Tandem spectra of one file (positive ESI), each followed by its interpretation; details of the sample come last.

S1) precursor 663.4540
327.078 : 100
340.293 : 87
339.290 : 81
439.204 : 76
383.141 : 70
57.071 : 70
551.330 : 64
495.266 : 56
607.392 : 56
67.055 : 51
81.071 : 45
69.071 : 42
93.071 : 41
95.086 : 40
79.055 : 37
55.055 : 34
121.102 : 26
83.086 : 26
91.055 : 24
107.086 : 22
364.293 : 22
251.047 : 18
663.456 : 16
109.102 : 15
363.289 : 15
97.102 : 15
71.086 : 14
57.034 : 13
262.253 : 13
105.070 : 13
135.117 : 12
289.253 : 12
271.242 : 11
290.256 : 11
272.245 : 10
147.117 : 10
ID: C42H64O4P+; most likely C42H63O4P as [M+H]+. No structure assigned. The spectrum may be mixed. tR 6.9 min. CE 40.

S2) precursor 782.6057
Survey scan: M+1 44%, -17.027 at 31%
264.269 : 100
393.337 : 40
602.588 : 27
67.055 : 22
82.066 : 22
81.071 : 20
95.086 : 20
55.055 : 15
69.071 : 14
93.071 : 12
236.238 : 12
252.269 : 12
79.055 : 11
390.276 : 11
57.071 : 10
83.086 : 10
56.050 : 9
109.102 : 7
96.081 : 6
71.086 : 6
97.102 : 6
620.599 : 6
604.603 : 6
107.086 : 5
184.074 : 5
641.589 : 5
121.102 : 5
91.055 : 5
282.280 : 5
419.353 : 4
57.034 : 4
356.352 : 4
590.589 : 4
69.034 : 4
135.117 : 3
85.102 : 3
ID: Ion formula probably C45H85NO7P+. tR 7.0 min. CE 40.

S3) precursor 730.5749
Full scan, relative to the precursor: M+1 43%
339.290 : 100
392.293 : 29
69.071 : 26 = C5H9+
55.055 : 22 = C4H7+
81.071 : 18 = C6H9+
367.321 : 18
83.086 : 18 = C6H11+
67.055 : 18 = C5H7+
95.086 : 15 = C7H11+
57.071 : 11 = C4H9+
79.055 : 11 = C6H7+
97.102 : 11 = C7H13+
93.071 : 10 = C7H9+
294.316 : 9
121.102 : 9 = C9H13+
57.034 : 8 = C3H5O+
135.117 : 7 = C10H15+
109.102 : 7 = C8H13+
107.086 : 6 = C8H11+
97.065 : 6 = C6H9O+
71.086 : 5 = C5H11+
307.300 : 5
364.260 : 5
69.034 : 5 = C4H5O+
589.553 : 4
301.810 : 4
149.133 : 3
ID: Ion formula C41H81NO7P+; adduct and structure open. Likely class: Glycerophospholipids. tR 6.9 min. CE 40.

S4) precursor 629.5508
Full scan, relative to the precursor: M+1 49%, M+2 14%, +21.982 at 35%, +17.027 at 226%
313.253 : 100
629.551 : 86 = C41H73O4+ precursor
57.071 : 82 = C4H9+
131.086 : 73 = C10H11+
81.071 : 67 = C6H9+
91.055 : 63 = C7H7+
387.290 : 63
67.055 : 63 = C5H7+
71.086 : 57 = C5H11+
145.101 : 57 = C11H13+
105.070 : 56 = C8H9+
119.086 : 49 = C9H11+
93.071 : 48 = C7H9+
117.070 : 48 = C9H9+
79.055 : 47 = C6H7+
95.086 : 43 = C7H11+
159.117 : 43 = C12H15+
133.101 : 40 = C10H13+
201.164 : 34 = C15H21+
57.034 : 34 = C3H5O+
85.102 : 34 = C6H13+
215.180 : 33
173.133 : 32 = C13H17+
295.243 : 31
107.086 : 29 = C8H11+
121.102 : 28 = C9H13+
75.045 : 28 = C3H7O2+
55.055 : 27 = C4H7+
69.071 : 25 = C5H9+
187.148 : 23 = C14H19+
147.117 : 22 = C11H15+
389.306 : 22
109.102 : 22 = C8H13+
135.117 : 21 = C10H15+
161.133 : 20 = C12H17+
171.117 : 18 = C13H15+
ID: Ion formula C41H73O4+; adduct and structure open. Likely class: Glycerolipids. tR 7.0 min. CE 40.

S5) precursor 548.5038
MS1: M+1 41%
107.050 : 100 = C7H7O+
149.060 : 54 = C9H9O2+
167.071 : 22 = C9H11O3+
419.352 : 19
163.112 : 14 = C11H15O+
57.071 : 10 = C4H9+
219.174 : 4
71.086 : 4 = C5H11+
121.065 : 4 = C8H9O+
205.122 : 3
ID: [M+NH4]+ of C35H62O3; probably Irganox 1076, CCCCCCCCCCCCCCCCCCOC(=O)CCc1cc(C(C)(C)C)c(O)c(C(C)(C)C)c1 or a near isomer. Likely class: Fatty Acyls. tR 6.9 min. CE 40.
Structure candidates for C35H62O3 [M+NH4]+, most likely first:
  Irganox 1076, CCCCCCCCCCCCCCCCCCOC(=O)CCc1cc(C(C)(C)C)c(O)c(C(C)(C)C)c1, p=82%
  not listed, p=18%

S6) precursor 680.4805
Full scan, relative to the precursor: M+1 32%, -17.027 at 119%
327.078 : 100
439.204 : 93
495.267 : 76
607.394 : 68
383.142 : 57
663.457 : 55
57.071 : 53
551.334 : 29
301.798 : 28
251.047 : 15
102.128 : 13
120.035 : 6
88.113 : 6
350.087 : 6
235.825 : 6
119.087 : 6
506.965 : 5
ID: Ion formula probably C42H67NO4P+. tR 6.9 min. CE 40.

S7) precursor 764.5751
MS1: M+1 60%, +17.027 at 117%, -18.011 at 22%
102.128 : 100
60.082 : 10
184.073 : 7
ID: Fragments with one fitting formula: 102.128 C6H16N+, 60.082 C3H10N+. tR 6.9 min. CE 40.

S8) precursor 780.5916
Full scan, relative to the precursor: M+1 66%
361.274 : 100
67.055 : 47 = C5H7+
389.305 : 45
81.071 : 40 = C6H9+
91.055 : 40 = C7H7+
420.324 : 39
79.055 : 37 = C6H7+
93.071 : 32 = C7H9+
95.086 : 28 = C7H11+
105.070 : 22 = C8H9+
69.071 : 22 = C5H9+
55.055 : 19 = C4H7+
119.086 : 18 = C9H11+
107.086 : 15 = C8H11+
322.347 : 14
392.292 : 13
121.101 : 12 = C9H13+
133.101 : 10 = C10H13+
57.071 : 10 = C4H9+
118.123 : 10 = C6H16NO+
203.180 : 10
109.102 : 9 = C8H13+
57.034 : 9 = C3H5O+
97.065 : 9 = C6H9O+
83.086 : 9 = C6H11+
117.070 : 8 = C9H9+
131.086 : 8 = C10H11+
639.573 : 7 = C43H75O3+
69.034 : 7 = C4H5O+
129.055 : 6 = C6H9O3+
335.331 : 6
269.226 : 6
95.050 : 6 = C6H7O+
97.102 : 5 = C7H13+
157.102 : 5 = C12H13+
135.117 : 5 = C10H15+
ID: Ion formula C45H83NO7P+; adduct and structure open. Likely class: Glycerophospholipids. tR 6.9 min. CE 40.

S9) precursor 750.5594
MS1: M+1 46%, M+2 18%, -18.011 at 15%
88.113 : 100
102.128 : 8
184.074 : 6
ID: Fragments with one fitting formula: 102.128 C6H16N+, 88.113 C5H14N+. tR 6.9 min. CE 40.

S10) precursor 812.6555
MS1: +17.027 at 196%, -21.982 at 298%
184.074 : 100 = C5H15NO4P+
86.097 : 30 = C5H12N+
125.000 : 20 = C2H6O4P+
60.082 : 6 = C3H10N+
71.074 : 3
ID: Ion formula probably C47H91NO7P+. tR 6.9 min. CE 40.

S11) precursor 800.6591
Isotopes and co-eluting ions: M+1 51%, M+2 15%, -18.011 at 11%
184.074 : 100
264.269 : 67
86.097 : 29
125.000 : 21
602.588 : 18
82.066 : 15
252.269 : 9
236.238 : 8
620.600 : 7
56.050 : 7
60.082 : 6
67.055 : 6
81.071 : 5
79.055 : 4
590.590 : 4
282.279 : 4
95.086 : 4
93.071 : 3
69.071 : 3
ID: Fragments with one fitting formula: 86.097 C5H12N+, 82.066 C5H8N+, 67.055 C5H7+, 60.082 C3H10N+, 56.050 C3H6N+. tR 7.0 min. CE 40.

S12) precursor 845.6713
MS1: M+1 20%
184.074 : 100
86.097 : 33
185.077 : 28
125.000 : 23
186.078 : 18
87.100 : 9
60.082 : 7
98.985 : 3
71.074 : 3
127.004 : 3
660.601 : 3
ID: Fragments with one fitting formula: 86.097 C5H12N+, 60.082 C3H10N+. tR 6.9 min. CE 40.

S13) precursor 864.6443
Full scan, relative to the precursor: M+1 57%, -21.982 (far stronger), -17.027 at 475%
86.097 : 100 = C5H12N+
146.982 : 99 = C2H5NaO4P+
184.074 : 66
864.645 : 53 = C48H92NNaO8P+ precursor
681.581 : 51
805.575 : 39 = C45H83NaO8P+ (loss of C3H9N)
71.074 : 22
95.086 : 22 = C7H11+
69.071 : 20 = C5H9+
81.071 : 20 = C6H9+
67.055 : 19 = C5H7+
83.086 : 14 = C6H11+
125.001 : 10
659.598 : 8 = C41H80NaO4+
109.102 : 8 = C8H13+
121.102 : 8 = C9H13+
97.102 : 7 = C7H13+
71.087 : 7 = C5H11+
79.055 : 6 = C6H7+
135.118 : 5 = C10H15+
93.070 : 5 = C7H9+
107.086 : 4
60.082 : 3
83.081 : 3
85.102 : 3
ID: Ion formula probably C48H92NNaO8P+. Likely class: Glycerophospholipids. tR 6.9 min. CE 40.

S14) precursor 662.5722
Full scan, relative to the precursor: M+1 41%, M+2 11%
339.290 : 100
81.071 : 42 = C6H9+
67.055 : 39 = C5H7+
95.086 : 36 = C7H11+
93.071 : 35 = C7H9+
79.055 : 30 = C6H7+
69.071 : 30 = C5H9+
121.102 : 26 = C9H13+
57.071 : 24 = C4H9+
55.055 : 23 = C4H7+
363.289 : 22
83.086 : 20 = C6H11+
107.086 : 20 = C8H11+
91.055 : 18 = C7H7+
341.305 : 18
135.117 : 15 = C10H15+
271.242 : 15
71.086 : 14 = C5H11+
109.102 : 13 = C8H13+
97.102 : 12 = C7H13+
289.254 : 12 = C20H33O+
105.070 : 11 = C8H9+
131.086 : 11 = C10H11+
57.034 : 10 = C3H5O+
205.196 : 8 = C15H25+
85.102 : 7 = C6H13+
262.253 : 7
627.527 : 7
145.101 : 6 = C11H13+
159.117 : 6 = C12H15+
97.065 : 6 = C6H9O+
119.086 : 5 = C9H11+
133.102 : 5 = C10H13+
173.133 : 5 = C13H17+
149.133 : 5 = C11H17+
265.254 : 4 = C18H33O+
ID: Ion formula C41H76NO5+; adduct and structure open. Likely class: Glycerolipids. tR 7.0 min. CE 40.

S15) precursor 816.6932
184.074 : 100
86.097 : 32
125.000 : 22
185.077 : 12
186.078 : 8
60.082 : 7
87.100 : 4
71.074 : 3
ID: Fragments with one fitting formula: 86.097 C5H12N+, 60.082 C3H10N+. The spectrum may be mixed. tR 6.9 min. CE 40.

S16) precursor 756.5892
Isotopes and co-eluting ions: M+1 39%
393.337 : 100
367.321 : 99
69.071 : 67 = C5H9+
81.071 : 65 = C6H9+
67.055 : 64 = C5H7+
95.086 : 60 = C7H11+
55.055 : 53 = C4H7+
83.086 : 40 = C6H11+
339.290 : 36
57.071 : 28 = C4H9+
79.055 : 26 = C6H7+
390.277 : 25
365.305 : 25
93.071 : 24 = C7H9+
97.102 : 23 = C7H13+
109.102 : 23 = C8H13+
364.262 : 22
57.034 : 21 = C3H5O+
121.102 : 18 = C9H13+
615.572 : 16 = C41H75O3+
107.086 : 15 = C8H11+
71.086 : 13 = C5H11+
135.117 : 12 = C10H15+
97.066 : 11 = C6H9O+
69.034 : 10 = C4H5O+
418.309 : 10
91.055 : 10 = C7H7+
266.284 : 9
123.117 : 8 = C9H15+
149.133 : 7 = C11H17+
392.293 : 7
85.102 : 7 = C6H13+
184.074 : 7 = C5H15NO4P+
292.301 : 6
111.117 : 5 = C8H15+
98.985 : 5 = H4O4P+
ID: Ion formula C43H83NO7P+; adduct and structure open. Likely class: Glycerophospholipids. tR 6.9 min. CE 40.

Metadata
Sample origin: Homo sapiens
Instrument: Thermo Q Exactive HF hybrid Orbitrap
Strain: A549
Material: A549 cells
Time: 4 days
Treatment: mock infection (DMEM only)
Title: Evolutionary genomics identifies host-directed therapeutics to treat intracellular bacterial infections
